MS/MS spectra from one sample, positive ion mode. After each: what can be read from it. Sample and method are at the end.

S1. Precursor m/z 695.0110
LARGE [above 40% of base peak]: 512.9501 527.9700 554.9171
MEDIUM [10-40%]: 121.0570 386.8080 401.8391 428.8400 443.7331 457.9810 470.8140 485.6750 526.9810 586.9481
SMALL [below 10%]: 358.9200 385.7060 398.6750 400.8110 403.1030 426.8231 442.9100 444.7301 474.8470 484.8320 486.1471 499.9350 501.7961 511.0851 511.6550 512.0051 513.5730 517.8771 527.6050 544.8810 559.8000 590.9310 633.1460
Likely inorganic or metal-containing ion. Confidence 0.65. Retention time: 3051 s.

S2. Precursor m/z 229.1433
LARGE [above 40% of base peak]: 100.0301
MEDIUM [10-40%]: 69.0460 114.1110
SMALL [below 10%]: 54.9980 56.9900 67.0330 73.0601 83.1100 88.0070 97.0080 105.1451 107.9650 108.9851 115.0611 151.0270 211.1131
Tentative composition C12H21O4+. Another ion of the same compound would help confirm this. Confidence 0.75. Retention time: 3051 s.

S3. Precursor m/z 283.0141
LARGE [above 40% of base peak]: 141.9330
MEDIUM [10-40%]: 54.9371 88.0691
Likely inorganic or metal-containing ion. Confidence 0.65. Retention time: 3051 s.

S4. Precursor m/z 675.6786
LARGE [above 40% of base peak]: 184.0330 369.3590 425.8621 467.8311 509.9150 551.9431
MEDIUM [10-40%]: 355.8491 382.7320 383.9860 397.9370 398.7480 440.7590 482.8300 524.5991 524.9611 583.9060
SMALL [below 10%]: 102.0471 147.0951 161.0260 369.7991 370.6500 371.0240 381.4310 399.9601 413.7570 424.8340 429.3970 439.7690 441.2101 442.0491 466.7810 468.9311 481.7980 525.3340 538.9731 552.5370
Likely inorganic or metal-containing ion. Confidence 0.65. Retention time: 3051 s.

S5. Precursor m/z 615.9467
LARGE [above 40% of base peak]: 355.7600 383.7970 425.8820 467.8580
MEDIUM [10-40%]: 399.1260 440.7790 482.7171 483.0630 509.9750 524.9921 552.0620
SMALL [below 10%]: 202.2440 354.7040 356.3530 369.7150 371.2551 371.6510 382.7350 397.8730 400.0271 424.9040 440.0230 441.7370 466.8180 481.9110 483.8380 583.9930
Likely inorganic or metal-containing ion. Confidence 0.65. Retention time: 3051 s.

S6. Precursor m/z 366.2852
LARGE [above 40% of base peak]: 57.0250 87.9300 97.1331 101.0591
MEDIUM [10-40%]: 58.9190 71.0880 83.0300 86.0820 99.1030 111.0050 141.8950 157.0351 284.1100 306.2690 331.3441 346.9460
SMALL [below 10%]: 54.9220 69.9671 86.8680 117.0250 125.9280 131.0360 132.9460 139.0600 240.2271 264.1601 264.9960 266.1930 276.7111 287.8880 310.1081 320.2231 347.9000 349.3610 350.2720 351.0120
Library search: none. Formula: undetermined. Retention time: 3051 s.

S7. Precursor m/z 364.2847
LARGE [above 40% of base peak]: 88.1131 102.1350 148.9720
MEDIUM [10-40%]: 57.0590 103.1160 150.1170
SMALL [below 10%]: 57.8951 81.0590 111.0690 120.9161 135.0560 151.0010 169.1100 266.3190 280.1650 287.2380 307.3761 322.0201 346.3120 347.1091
Tentative composition C22H38NO3+. Some main peaks are unassigned, so the spectrum may be mixed. Retention time: 3051 s.

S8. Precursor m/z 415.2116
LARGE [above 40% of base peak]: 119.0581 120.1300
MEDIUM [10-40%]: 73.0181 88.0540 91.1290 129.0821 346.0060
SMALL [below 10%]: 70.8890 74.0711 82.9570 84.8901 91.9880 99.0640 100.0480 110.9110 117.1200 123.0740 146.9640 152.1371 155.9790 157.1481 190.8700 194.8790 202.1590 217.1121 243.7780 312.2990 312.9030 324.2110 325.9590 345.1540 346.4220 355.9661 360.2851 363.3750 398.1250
Tentative composition C24H31O6+. A better scan would help confirm this. Some main peaks are unassigned, so the spectrum may be mixed. Retention time: 3052 s.

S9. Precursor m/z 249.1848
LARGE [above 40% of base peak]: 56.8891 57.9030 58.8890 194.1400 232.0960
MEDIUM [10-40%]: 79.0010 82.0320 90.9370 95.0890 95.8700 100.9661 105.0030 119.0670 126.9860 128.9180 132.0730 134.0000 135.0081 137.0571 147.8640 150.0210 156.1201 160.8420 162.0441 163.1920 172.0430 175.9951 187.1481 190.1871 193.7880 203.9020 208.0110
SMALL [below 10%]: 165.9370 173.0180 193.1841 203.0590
Tentative composition C16H25O2+. Some main peaks are unassigned, so the spectrum may be mixed. Retention time: 3052 s.

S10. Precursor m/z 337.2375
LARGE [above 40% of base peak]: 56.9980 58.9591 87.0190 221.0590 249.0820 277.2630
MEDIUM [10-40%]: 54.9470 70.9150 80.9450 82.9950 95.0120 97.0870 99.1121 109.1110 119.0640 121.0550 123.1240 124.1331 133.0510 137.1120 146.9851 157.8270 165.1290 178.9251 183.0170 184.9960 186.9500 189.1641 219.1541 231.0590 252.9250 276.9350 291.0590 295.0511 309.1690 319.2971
Tentative composition C20H33O4+. Some main peaks are unassigned, so the spectrum may be mixed. Retention time: 3052 s.

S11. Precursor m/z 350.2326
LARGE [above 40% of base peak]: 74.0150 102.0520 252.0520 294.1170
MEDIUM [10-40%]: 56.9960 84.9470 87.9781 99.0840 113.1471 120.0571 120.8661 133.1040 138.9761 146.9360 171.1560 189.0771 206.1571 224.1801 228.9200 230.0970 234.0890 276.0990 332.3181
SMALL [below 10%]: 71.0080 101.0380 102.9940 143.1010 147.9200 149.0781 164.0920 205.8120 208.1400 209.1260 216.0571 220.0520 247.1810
Likely formula C20H31NO4 ([M+H]+, ion C20H32NO4+). Some main peaks are unassigned, so the spectrum may be mixed. Retention time: 3052 s.

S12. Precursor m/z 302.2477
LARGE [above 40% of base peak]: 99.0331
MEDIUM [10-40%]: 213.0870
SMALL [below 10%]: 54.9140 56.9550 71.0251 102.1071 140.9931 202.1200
Tentative composition C20H32NO+. Some main peaks are unassigned, so the spectrum may be mixed. Retention time: 3052 s.

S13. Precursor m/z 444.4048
LARGE [above 40% of base peak]: 203.1431 [C14H19O+]
MEDIUM [10-40%]: 71.0660 139.1331 185.0860
SMALL [below 10%]: 57.0370 121.0490 [C4H9O4+] 149.1100 240.0851 315.1841
Tentative composition C26H54NO4+. Confidence 0.71. Retention time: 3052 s.

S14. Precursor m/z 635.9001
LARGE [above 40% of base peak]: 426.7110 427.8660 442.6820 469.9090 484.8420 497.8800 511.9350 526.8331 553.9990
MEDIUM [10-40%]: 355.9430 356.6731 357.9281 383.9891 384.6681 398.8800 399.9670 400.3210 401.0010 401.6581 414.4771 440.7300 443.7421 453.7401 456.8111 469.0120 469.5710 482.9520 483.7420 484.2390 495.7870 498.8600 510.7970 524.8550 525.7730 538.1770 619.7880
Likely inorganic or metal-containing ion. Confidence 0.65. Retention time: 3052 s.

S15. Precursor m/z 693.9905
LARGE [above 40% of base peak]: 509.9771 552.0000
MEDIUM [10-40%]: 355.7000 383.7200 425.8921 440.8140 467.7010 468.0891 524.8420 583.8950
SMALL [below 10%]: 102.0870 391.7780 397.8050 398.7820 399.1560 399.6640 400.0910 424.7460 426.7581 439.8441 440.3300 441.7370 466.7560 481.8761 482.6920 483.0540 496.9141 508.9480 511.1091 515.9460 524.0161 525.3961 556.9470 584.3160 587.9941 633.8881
Likely inorganic or metal-containing ion. Confidence 0.65. Retention time: 3053 s.

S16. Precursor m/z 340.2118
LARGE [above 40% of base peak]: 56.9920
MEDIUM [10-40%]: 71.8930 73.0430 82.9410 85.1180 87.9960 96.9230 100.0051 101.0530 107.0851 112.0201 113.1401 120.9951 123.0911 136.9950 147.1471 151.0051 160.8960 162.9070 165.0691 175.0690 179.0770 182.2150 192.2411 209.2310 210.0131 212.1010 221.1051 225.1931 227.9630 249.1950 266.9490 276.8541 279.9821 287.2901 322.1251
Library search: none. Formula: undetermined. Retention time: 3053 s.

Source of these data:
Organism: Homo sapiens
Acquired on: Orbitrap Eclipse
Study design: Lipidomics of NIST SRM 1950 reference plasma was used to test a capillary LC/nanoelectrospray method on an Orbitrap Tribrid instrument. MS/MS acquisition in the Orbitrap analyzer was compared with acquisition in the quadrupole linear ion trap (QLT), each in triplicate.
Material: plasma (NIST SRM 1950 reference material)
Method: MS/MS in quadrupole linear ion trap
Data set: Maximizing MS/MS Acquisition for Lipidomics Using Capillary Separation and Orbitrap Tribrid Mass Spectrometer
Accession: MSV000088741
